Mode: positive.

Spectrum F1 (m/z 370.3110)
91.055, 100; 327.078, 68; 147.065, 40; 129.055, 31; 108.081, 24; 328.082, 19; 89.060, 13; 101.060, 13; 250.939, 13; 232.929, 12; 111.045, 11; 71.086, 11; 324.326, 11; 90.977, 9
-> Likely the lipid FA 18:2 amide of benzylamine (C25H39NO, [M+H]+). Much of the strong signal is not assigned to this ion. It comes off at 334 s.

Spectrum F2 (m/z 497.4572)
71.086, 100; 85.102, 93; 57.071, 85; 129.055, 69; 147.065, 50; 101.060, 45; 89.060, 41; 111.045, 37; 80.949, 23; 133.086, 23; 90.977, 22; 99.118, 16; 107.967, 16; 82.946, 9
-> Fragments with one fitting formula: 101.060 C5H9O2+, 99.118 C7H15+, 89.060 C4H9O2+, 85.102 C6H13+, 71.086 C5H11+, 57.071 C4H9+. Possible markers: 89.060 (polyethylene glycol unit). No confident formula. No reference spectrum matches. It comes off at 336 s.

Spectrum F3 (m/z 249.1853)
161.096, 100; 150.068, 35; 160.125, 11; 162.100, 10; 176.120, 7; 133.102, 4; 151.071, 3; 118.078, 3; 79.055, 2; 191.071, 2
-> Likely formula C16H24O2 ([M+H]+, ion C16H25O2+). It comes off at 337 s.
Peaks:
161.096 = C11H13O+ (C5H12O lost)
160.125 = C12H16+•
150.068 = C9H10O2+•
133.102 = C10H13+

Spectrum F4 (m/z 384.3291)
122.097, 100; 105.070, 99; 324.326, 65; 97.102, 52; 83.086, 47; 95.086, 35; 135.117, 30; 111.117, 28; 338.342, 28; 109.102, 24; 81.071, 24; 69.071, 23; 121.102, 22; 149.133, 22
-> Fragments with one fitting formula: 149.133 C11H17+, 135.117 C10H15+, 122.097 C8H12N+, 121.102 C9H13+, 111.117 C8H15+, 109.102 C8H13+, 105.070 C8H9+, 97.102 C7H13+, 95.086 C7H11+, 83.086 C6H11+, 81.071 C6H9+, 69.071 C5H9+. Ranked ion formulas (unconfirmed): C23H46NOS+ (100% of fragment height). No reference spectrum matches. It comes off at 337 s.

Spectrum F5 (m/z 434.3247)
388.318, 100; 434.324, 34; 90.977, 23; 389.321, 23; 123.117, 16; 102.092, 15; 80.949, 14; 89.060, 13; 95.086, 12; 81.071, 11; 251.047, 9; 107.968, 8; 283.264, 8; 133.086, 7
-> Fragments with one fitting formula: 102.092 C5H12NO+, 95.086 C7H11+, 89.060 C4H9O2+, 81.071 C6H9+. No confident formula. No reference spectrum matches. It comes off at 337 s.

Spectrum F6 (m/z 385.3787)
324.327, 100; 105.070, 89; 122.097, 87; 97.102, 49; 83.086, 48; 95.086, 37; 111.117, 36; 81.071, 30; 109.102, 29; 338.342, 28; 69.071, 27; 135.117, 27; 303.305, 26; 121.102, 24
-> Ranked ion formulas (unconfirmed): C23H49N2O2+ (100% of fragment height). If right, neutral C23H48N2O2, [M+H]+. Assuming C23H49N2O2+: main product ions: 338.342 C22H44NO+, 324.327 C21H42NO+, 303.305 C22H39+, 135.117 C10H15+, 122.097 C8H12N+, 121.102 C9H13+, 111.117 C8H15+, 109.102 C8H13+, 105.070 C8H9+, 97.102 C7H13+, 95.086 C7H11+, 83.086 C6H11+, 81.071 C6H9+, 69.071 C5H9+. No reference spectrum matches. It comes off at 338 s.

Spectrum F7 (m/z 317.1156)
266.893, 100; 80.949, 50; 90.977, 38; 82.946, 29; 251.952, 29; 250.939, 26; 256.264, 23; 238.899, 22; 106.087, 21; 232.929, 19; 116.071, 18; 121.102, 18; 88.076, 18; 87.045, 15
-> Fragments with one fitting formula: 121.102 C9H13+, 116.071 C5H10NO2+, 106.087 C4H12NO2+, 88.076 C4H10NO+, 87.045 C4H7O2+. No confident formula. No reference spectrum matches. It comes off at 338 s.

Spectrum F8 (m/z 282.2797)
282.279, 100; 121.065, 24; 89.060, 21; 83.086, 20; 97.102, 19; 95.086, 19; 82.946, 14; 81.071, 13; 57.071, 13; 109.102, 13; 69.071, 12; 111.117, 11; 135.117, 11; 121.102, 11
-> Ion formula C18H36NO+; adduct and structure open. It comes off at 339 s.
Peaks:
282.279 = C18H36NO+ precursor
135.117 = C10H15+
121.102 = C9H13+
111.117 = C8H15+
109.102 = C8H13+
97.102 = C7H13+
95.086 = C7H11+
83.086 = C6H11+
81.071 = C6H9+
69.071 = C5H9+
57.071 = C4H9+

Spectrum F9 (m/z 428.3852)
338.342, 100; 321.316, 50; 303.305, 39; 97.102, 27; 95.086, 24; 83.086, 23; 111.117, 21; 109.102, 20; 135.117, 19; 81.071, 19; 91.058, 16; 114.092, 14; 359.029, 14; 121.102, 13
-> Fragments with one fitting formula: 135.117 C10H15+, 121.102 C9H13+, 111.117 C8H15+, 109.102 C8H13+, 97.102 C7H13+, 95.086 C7H11+, 83.086 C6H11+, 81.071 C6H9+. Ranked ion formulas (unconfirmed): C24H50N3O3+ (88% of fragment height). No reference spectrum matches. It comes off at 339 s.

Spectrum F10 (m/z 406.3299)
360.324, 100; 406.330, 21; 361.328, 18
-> Ion formula C23H45NNaO3+; adduct and structure open. This scan alone may not settle the call. It comes off at 341 s.
Peaks:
406.330 = C23H45NNaO3+ precursor
360.324 = C22H43NNaO+ (CH2O2 lost)
Candidates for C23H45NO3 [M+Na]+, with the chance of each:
Serinolamide A, CCCCCCCCCCCCCC=CCCC(=O)N(C)C(CO)COC 0.21
11-(dodecanoylamino)undecanoic acid, CCCCCCCCCCCC(=O)NCCCCCCCCCCC(=O)O 0.04
something else 0.75

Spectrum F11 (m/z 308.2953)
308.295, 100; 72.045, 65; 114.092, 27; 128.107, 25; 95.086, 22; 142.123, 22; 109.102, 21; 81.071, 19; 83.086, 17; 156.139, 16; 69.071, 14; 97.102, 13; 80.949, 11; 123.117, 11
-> A weak lead: FA 18:2 amide of dimethylamine, C20H37NO, [M+H]+. It comes off at 341 s.
Peaks:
308.295 = C20H38NO+ precursor
156.139 = C9H18NO+
142.123 = C8H16NO+
128.107 = C7H14NO+
114.092 = C6H12NO+
109.102 = C8H13+
97.102 = C7H13+
95.086 = C7H11+
83.086 = C6H11+
81.071 = C6H9+
72.045 = C3H6NO+
69.071 = C5H9+

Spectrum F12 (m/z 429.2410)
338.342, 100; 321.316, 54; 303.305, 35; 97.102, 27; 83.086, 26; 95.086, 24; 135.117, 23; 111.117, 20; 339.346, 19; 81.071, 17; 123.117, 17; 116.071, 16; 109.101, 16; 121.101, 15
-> Fragments with one fitting formula: 135.117 C10H15+, 121.101 C9H13+, 116.071 C5H10NO2+, 111.117 C8H15+, 109.101 C8H13+, 97.102 C7H13+, 95.086 C7H11+, 83.086 C6H11+, 81.071 C6H9+. No confident formula. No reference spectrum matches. It comes off at 341 s.

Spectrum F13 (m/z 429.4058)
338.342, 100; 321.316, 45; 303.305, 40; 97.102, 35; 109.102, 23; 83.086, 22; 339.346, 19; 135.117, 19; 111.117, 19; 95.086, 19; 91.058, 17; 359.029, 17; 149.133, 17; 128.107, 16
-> Tentative composition C25H53N2O3+. This scan alone may not settle the call. It comes off at 342 s.
Peaks:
338.342 = C22H44NO+ (C3H9NO2 lost)
321.316 = C22H41O+
303.305 = C22H39+
149.133 = C11H17+
135.117 = C10H15+
128.107 = C7H14NO+
111.117 = C8H15+
109.102 = C8H13+
97.102 = C7H13+
95.086 = C7H11+
83.086 = C6H11+

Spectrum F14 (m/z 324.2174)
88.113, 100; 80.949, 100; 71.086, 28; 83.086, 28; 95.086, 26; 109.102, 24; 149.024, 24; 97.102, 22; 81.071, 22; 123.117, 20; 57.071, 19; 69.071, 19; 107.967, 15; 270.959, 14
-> Tentative composition C18H30NO4+. It comes off at 342 s.
Peaks:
149.024 = C8H5O3+
109.102 = C8H13+
97.102 = C7H13+
95.086 = C7H11+
83.086 = C6H11+
81.071 = C6H9+
71.086 = C5H11+
69.071 = C5H9+
57.071 = C4H9+

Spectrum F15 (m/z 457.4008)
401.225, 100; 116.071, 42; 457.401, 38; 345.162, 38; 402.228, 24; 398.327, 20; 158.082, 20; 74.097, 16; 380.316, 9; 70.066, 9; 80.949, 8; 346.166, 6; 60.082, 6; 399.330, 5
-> Tentative composition C26H53N2O4+. This ion alone may not settle the call. Much of the strong signal is not assigned to this ion. It comes off at 344 s.

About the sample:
Source: Mus musculus
Instrument: Q Exactive Plus
Strain: Neuro-2a
Material: cells
Treatment: imidacloprid
Data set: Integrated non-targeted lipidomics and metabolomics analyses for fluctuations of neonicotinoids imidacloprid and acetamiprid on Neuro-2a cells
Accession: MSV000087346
